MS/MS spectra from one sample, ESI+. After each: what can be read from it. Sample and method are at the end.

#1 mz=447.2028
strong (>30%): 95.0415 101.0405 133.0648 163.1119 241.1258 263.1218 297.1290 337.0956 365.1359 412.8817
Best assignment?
Ion formula probably C24H31O8+. This scan alone may not settle the call. Much of the strong signal is not assigned to this ion. Eluted at 304 s.

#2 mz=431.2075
strong (>30%): 133.0653 [C9H9O+] 297.1343 [C15H21O6+]
medium (5-30%): 81.0314 119.0325 129.0545 [C6H9O3+] 134.0664 147.0658 [C6H11O4+] 151.0714 279.1240 298.1415 [C15H22O6+•]
Best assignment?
Ion formula probably C24H31O7+. Eluted at 307 s.

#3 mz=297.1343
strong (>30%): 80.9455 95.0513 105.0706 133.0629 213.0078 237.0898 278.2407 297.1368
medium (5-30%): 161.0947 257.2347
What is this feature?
Ion formula probably C15H21O6+. This scan alone may not settle the call. Much of the strong signal is not assigned to this ion. Eluted at 307 s.

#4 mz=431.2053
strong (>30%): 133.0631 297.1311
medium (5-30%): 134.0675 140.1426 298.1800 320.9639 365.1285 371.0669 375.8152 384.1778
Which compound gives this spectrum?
Ion formula probably C24H31O7+. This scan alone may not settle the call. Much of the strong signal is not assigned to this ion. Eluted at 316 s.

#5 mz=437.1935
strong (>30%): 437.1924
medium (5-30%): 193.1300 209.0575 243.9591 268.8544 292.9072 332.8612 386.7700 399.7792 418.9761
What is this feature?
Ion formula probably C24H30NaO6+. Another ion of the same compound would help confirm this. Much of the strong signal is not assigned to this ion. Eluted at 320 s.

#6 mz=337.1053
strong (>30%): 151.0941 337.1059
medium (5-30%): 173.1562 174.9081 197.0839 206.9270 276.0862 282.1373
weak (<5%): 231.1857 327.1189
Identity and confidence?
Ion formula probably C18H18NaO5+. Another ion of the same compound would help confirm this. Much of the strong signal is not assigned to this ion. Eluted at 329 s.

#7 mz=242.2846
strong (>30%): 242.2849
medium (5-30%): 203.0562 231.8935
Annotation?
Ion formula probably C16H36N+. This scan alone may not settle the call. Eluted at 373 s.

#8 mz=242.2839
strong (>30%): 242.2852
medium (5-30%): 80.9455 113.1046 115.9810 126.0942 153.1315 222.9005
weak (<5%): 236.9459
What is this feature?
Ion formula probably C16H36N+. This scan alone may not settle the call. Much of the strong signal is not assigned to this ion. Eluted at 375 s.

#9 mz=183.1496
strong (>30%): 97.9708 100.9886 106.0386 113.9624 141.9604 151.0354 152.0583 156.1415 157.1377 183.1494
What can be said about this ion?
Ion formula probably C10H19N2O+. The call may need more than this one scan. Much of the strong signal is not assigned to this ion. Eluted at 378 s.

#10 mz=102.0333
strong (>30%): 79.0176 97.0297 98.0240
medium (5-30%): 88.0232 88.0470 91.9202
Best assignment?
Not annotated. Eluted at 383 s.

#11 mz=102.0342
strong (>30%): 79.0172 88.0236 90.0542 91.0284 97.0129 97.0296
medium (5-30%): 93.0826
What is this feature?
No annotation. Eluted at 387 s.

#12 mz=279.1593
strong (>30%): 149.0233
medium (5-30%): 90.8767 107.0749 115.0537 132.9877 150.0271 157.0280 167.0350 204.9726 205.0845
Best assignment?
The ion is C16H23O4+. This scan alone may not settle the call. Eluted at 391 s.

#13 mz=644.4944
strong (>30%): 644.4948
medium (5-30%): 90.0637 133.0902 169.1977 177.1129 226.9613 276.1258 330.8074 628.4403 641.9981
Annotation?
Ion formula probably C32H70NO11+. Much of the strong signal is not assigned to this ion. Eluted at 409 s.

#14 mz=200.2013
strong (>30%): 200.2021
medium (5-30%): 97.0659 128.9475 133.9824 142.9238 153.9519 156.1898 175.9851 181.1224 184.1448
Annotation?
Ion formula probably C12H26NO+. Eluted at 410 s.

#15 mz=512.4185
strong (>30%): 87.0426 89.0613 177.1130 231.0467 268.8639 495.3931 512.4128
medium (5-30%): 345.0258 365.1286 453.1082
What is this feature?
Ion formula probably C26H58NO8+. This scan alone may not settle the call. Much of the strong signal is not assigned to this ion. Eluted at 412 s.

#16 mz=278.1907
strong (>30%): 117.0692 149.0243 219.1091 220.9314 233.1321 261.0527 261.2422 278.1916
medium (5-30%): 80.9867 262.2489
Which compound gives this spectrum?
Ion formula probably C20H24N+. Much of the strong signal is not assigned to this ion. Eluted at 422 s.

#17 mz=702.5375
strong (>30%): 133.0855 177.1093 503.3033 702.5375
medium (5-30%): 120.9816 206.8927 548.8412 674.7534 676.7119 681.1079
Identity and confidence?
Ion formula probably C35H76NO12+. Much of the strong signal is not assigned to this ion. Eluted at 424 s.

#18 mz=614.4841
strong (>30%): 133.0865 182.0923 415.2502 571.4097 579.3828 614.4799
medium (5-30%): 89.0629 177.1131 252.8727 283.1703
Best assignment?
Unknown. Eluted at 426 s.

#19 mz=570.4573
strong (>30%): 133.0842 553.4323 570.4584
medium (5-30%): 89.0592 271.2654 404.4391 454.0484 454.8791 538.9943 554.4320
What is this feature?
Ion formula probably C29H64NO9+. The call may need more than this one scan. Eluted at 433 s.

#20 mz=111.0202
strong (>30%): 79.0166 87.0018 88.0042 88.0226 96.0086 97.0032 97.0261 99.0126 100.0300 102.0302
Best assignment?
Ion formula probably C2H8O3P+. This scan alone may not settle the call. Much of the strong signal is not assigned to this ion. Eluted at 440 s.

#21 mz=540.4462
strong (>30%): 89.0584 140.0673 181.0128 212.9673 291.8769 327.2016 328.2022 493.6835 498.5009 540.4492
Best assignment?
Ion formula probably C28H62NO8+. This scan alone may not settle the call. Much of the strong signal is not assigned to this ion. Eluted at 449 s.

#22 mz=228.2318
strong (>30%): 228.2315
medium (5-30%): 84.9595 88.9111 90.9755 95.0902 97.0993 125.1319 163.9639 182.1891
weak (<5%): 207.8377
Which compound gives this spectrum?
Ion formula probably C14H30NO+. This scan alone may not settle the call. Eluted at 453 s.

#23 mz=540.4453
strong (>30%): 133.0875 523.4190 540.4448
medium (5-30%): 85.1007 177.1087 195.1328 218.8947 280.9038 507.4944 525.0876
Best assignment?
Ion formula probably C28H62NO8+. This scan alone may not settle the call. Much of the strong signal is not assigned to this ion. Eluted at 455 s.

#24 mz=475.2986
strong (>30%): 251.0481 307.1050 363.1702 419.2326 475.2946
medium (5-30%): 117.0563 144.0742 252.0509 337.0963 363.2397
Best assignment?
Ion formula probably C28H44O4P+. Much of the strong signal is not assigned to this ion. Eluted at 456 s.

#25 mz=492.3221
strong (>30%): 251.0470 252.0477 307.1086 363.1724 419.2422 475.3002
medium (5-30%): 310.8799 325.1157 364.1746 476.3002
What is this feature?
Ion formula probably C28H47NO4P+. This scan alone may not settle the call. Much of the strong signal is not assigned to this ion. Eluted at 457 s.

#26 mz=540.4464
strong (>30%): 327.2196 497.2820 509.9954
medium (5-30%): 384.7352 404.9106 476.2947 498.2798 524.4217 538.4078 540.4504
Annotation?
Ion formula probably C28H62NO8+. This scan alone may not settle the call. Much of the strong signal is not assigned to this ion. Eluted at 458 s.

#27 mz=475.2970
strong (>30%): 251.0466 [C12H12O4P+] 252.0473 307.1105 [C16H20O4P+] 363.1720 [C20H28O4P+] 419.2334 [C24H36O4P+] 475.3000
medium (5-30%): 308.1120 364.1730 420.2360 421.2461
Annotation?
Likely formula C28H43O4P ([M+H]+, ion C28H44O4P+). Eluted at 459 s.
Ranked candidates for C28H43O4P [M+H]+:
30% bis(2,4-ditert-butylphenyl) hydrogen phosphate, CC(C)(C)c1ccc(OP(=O)(O)Oc2ccc(C(C)(C)C)cc2C(C)(C)C)c(C(C)(C)C)c1
7% bis(2,6-ditert-butylphenyl) hydrogen phosphate, CC(C)(C)c1cccc(C(C)(C)C)c1OP(=O)(O)Oc1c(C(C)(C)C)cccc1C(C)(C)C
4% CC(C)(C)CC(C)(C)c1ccc(OP(=O)(O)Oc2ccc(C(C)(C)CC(C)(C)C)cc2)cc1
3% bis(3,5-ditert-butylphenyl) hydrogen phosphate, CC(C)(C)c1cc(OP(=O)(O)Oc2cc(C(C)(C)C)cc(C(C)(C)C)c2)cc(C(C)(C)C)c1
56% not listed

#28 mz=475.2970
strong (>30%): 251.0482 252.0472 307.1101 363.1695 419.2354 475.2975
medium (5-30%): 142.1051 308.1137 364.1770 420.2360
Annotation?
Likely formula C28H43O4P ([M+H]+, ion C28H44O4P+). Eluted at 460 s.

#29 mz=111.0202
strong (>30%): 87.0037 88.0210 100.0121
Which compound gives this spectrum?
Ion formula probably C2H8O3P+. This scan alone may not settle the call. Much of the strong signal is not assigned to this ion. Eluted at 461 s.

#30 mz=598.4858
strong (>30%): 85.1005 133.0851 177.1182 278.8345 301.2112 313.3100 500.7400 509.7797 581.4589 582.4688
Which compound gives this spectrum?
Losses from the precursor: NH3 to 581.4589. Eluted at 473 s.

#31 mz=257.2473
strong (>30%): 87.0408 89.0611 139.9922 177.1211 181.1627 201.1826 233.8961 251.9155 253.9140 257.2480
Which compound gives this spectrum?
The ion is C16H33O2+. This scan alone may not settle the call. Much of the strong signal is not assigned to this ion. Eluted at 475 s.

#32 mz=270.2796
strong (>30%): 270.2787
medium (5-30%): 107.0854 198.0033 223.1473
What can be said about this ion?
Ion formula probably C17H36NO+. Eluted at 476 s.

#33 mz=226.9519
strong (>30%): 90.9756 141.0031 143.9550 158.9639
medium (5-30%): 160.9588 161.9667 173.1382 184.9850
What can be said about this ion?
Likely inorganic or metal-containing ion. Eluted at 482 s.

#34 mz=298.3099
strong (>30%): 256.2628 [C16H34NO+] 298.3072 [C19H40NO+ precursor]
medium (5-30%): 130.1264 184.8896 253.9011 255.7162 257.2650 257.2891 258.2770 265.1866
Best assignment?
Likely formula C19H39NO ([M+H]+, ion C19H40NO+). Eluted at 494 s.
Ranked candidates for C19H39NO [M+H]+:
20% Hexadecanoic acid propylamide, CCCCCCCCCCCCCCCC(=O)NCCC
80% not listed

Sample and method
Sample origin: Homo sapiens
MS platform: maXis
Clinical group: healthy
Extract: ethanol-water (1:1)
Material: skin swab
Method: C18 reverse phase, ESI positive, maXis
Project: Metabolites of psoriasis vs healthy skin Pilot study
